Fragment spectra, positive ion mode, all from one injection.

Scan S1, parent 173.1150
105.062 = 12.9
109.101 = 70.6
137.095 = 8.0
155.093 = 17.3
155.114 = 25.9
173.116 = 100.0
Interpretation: C9H17O3+; most likely C9H16O3 as [M+H]+. No structure assigned. A better scan would help confirm this. (p = 0.73). RT 321 s.
Fragment ions: 109.101 = C8H13+ (loss of CH2O2 + H2O); 137.095 = C9H13O+ (loss of 2 H2O); 173.116 = precursor

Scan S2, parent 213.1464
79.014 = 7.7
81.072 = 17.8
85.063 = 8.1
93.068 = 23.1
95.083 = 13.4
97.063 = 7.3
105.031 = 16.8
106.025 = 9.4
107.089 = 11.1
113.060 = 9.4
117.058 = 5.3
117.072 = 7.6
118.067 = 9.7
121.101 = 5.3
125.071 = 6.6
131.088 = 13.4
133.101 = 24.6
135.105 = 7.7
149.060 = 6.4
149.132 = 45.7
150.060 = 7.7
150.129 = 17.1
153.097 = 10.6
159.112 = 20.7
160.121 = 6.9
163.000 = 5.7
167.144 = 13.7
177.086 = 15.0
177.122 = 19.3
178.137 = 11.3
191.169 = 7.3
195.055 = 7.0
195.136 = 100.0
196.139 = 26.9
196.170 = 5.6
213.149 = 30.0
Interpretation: Tentative composition C12H21O3+. RT 321 s.

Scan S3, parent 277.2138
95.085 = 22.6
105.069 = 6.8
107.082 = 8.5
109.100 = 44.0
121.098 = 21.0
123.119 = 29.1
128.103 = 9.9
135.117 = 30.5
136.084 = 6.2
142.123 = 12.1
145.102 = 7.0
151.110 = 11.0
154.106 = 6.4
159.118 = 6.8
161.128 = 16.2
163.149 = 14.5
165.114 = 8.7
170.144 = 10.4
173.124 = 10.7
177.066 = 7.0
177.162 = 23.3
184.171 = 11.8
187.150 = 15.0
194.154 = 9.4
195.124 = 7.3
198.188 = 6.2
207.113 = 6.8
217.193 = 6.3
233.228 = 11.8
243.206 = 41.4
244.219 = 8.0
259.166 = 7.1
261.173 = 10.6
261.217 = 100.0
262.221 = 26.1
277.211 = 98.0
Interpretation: Low-mass fragments fit 123.119 C9H15+. RT 322 s.

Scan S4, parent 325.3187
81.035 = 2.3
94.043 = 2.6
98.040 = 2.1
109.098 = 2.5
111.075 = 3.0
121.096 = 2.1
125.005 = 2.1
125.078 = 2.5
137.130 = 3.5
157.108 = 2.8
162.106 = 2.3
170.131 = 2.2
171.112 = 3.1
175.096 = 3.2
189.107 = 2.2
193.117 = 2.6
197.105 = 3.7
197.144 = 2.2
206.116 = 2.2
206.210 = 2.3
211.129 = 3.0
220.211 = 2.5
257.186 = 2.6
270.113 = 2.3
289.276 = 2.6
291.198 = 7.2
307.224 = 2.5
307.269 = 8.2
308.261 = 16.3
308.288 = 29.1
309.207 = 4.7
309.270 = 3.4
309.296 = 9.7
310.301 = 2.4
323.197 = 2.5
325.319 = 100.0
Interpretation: Tentative composition C20H41N2O+. RT 322 s.

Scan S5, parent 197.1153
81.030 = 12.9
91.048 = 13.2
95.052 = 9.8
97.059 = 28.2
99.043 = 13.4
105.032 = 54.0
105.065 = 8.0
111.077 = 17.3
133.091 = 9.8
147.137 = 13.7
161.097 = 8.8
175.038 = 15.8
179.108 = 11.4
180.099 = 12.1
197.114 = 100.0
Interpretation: Low-mass fragments fit 147.137 C8H19O2+. RT 324 s.

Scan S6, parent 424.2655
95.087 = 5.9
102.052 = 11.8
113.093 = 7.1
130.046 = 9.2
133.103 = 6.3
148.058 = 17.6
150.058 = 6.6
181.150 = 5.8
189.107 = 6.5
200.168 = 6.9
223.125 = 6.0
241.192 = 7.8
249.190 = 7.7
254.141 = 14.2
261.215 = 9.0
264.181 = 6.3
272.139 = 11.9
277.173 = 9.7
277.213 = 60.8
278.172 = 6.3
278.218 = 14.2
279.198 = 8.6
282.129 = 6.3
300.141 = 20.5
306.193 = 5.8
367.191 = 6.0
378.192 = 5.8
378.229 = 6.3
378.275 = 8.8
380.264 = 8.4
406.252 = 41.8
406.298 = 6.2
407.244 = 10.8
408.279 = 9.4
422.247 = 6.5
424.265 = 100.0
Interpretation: Tentative composition C23H38NO6+. A better scan would help confirm this. RT 324 s.

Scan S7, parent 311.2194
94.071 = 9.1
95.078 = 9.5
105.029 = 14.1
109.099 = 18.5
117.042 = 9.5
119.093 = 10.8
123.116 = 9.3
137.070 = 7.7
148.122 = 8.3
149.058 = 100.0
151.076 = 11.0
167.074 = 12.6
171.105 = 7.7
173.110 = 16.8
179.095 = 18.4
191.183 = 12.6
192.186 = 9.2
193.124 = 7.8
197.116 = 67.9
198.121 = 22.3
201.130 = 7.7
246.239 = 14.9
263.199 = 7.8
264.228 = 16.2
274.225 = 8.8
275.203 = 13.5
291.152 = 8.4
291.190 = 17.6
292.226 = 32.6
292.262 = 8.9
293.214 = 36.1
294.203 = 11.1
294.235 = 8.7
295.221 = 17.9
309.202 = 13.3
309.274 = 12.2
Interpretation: The ion is C18H31O4+. A better scan would help confirm this. Some main peaks are unassigned, so the spectrum may be mixed. RT 324 s.

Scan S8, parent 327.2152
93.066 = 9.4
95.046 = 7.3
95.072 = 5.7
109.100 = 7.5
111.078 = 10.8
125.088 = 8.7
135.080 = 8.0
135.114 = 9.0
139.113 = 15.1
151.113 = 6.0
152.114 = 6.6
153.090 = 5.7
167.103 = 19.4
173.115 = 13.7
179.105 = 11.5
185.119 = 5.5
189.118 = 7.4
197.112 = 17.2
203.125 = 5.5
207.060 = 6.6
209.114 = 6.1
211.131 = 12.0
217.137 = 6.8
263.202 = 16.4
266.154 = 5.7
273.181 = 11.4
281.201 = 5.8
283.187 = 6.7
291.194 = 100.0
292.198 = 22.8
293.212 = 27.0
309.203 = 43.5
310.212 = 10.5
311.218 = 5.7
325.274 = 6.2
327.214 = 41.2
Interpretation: Tentative composition C18H31O5+. (p = 0.59). RT 329 s.
Fragment ions: 109.100 = C8H13+; 135.080 = C9H11O+ (loss of C9H20O4); 139.113 = C9H15O+ (loss of C9H16O4); 151.113 = C10H15O+ (loss of C8H16O4); 153.090 = C9H13O2+ (loss of C9H18O3); 173.115 = C9H17O3+ (loss of C9H14O2); 179.105 = C11H15O2+ (loss of C7H16O3); 185.119 = C10H17O3+ (loss of C8H14O2); 263.202 = C17H27O2+ (loss of CH2O2 + H2O); 291.194 = C18H27O3+ (loss of 2 H2O); 309.203 = C18H29O4+ (loss of H2O); 327.214 = precursor

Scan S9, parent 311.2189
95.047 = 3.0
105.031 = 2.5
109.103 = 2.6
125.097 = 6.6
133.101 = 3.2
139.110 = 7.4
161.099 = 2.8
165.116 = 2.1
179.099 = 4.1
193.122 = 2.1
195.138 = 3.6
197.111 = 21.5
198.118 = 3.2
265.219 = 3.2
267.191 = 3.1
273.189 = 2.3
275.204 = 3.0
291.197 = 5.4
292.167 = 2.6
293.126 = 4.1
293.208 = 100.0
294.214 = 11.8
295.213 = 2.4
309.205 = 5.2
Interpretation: Tentative composition C18H31O4+. RT 329 s.

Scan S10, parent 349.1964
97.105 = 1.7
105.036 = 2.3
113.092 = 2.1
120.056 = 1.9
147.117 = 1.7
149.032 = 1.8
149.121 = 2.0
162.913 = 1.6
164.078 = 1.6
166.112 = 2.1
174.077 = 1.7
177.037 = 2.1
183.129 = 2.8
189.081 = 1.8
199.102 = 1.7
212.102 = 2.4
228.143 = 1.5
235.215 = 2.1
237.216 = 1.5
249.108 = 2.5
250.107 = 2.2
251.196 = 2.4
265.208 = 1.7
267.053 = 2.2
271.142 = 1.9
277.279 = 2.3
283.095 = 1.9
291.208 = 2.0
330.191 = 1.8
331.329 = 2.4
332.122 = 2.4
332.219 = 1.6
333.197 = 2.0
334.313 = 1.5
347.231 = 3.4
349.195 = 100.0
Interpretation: Tentative composition C18H30NaO5+. Another ion of the same compound would help confirm this. RT 329 s.

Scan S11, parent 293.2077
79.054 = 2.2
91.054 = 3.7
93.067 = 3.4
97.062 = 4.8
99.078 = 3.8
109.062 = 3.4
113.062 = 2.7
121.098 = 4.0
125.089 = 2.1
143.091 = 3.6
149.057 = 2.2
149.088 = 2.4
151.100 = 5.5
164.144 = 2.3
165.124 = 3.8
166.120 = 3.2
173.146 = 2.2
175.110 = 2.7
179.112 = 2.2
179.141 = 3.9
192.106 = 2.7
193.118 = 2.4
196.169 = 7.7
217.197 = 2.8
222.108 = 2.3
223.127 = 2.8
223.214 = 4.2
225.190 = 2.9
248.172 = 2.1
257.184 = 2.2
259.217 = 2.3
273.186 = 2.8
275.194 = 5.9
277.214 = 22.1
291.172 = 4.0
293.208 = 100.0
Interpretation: Tentative composition C18H29O3+. A better scan would help confirm this. RT 329 s.

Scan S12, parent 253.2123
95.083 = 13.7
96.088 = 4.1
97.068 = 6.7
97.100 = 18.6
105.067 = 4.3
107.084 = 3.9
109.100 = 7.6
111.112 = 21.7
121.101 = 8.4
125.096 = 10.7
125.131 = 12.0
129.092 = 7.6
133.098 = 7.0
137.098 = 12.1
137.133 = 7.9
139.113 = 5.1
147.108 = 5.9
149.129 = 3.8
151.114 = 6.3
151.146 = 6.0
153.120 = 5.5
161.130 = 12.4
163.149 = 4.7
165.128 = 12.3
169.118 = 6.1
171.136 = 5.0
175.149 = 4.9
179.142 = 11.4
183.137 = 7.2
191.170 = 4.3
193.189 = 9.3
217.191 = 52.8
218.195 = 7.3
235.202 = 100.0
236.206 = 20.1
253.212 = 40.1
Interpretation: Neutral losses: H2O to 235.202, 2 H2O to 217.191. Low-mass fragments fit 97.100 C7H13+. Formula candidates: C14H30NaO2+ (67% of fragment height). RT 332 s.

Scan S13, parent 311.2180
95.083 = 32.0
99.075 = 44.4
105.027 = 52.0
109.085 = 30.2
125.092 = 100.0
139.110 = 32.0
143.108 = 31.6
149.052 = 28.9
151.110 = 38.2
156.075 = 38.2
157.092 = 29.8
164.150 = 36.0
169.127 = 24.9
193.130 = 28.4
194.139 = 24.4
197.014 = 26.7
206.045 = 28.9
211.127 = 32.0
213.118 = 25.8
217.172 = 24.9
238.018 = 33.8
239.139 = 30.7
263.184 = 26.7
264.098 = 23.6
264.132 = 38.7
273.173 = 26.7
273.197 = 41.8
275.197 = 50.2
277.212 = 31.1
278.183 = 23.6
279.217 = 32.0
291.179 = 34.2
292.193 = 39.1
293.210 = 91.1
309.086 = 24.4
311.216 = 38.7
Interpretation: The ion is C18H31O4+. A better scan would help confirm this. Some main peaks are unassigned, so the spectrum may be mixed. RT 332 s.

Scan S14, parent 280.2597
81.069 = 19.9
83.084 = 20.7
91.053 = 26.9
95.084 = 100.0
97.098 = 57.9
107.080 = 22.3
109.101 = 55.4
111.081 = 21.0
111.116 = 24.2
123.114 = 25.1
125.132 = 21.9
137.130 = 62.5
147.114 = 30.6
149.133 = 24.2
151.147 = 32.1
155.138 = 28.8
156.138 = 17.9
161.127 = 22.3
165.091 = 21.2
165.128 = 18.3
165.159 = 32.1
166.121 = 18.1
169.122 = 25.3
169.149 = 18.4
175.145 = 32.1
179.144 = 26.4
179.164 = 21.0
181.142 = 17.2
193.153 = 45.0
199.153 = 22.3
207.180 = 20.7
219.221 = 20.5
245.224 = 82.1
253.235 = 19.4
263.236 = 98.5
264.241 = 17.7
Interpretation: Tentative composition C18H34NO+. A better scan would help confirm this. Some main peaks are unassigned, so the spectrum may be mixed. RT 334 s.

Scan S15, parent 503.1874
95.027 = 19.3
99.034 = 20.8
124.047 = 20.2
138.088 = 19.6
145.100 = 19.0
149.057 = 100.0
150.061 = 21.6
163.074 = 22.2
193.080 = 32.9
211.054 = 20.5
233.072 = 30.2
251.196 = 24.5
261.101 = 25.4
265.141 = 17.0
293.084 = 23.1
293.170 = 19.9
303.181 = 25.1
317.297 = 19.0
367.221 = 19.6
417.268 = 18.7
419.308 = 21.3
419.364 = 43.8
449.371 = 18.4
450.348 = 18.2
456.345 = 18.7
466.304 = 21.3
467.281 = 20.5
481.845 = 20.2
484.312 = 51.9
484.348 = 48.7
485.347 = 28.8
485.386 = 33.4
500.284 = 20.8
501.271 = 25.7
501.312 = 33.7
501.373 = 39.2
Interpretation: Tentative composition C26H31O10+. A better scan would help confirm this. Some main peaks are unassigned, so the spectrum may be mixed. RT 335 s.

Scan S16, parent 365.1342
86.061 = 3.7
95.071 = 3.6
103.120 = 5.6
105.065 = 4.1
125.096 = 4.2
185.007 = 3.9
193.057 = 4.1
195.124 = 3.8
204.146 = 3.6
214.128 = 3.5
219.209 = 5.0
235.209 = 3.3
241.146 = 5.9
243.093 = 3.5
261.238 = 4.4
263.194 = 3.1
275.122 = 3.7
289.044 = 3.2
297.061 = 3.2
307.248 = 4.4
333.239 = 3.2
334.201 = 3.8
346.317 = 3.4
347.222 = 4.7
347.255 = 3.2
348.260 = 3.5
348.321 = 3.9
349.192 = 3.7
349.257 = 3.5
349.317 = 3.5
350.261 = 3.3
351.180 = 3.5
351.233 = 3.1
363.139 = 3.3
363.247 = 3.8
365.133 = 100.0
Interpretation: The ion is C20H22NaO5+. Another ion of the same compound would help confirm this. RT 338 s.

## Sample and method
Species: Homo sapiens
Acquired on: maXis
Preparation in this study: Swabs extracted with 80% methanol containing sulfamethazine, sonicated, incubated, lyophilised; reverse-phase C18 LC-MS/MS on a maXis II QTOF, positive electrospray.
Clinical group: deceased
Material: skin swab
Treatment: decomposition of donor body outdoors
Extract: 80% methanol
Method: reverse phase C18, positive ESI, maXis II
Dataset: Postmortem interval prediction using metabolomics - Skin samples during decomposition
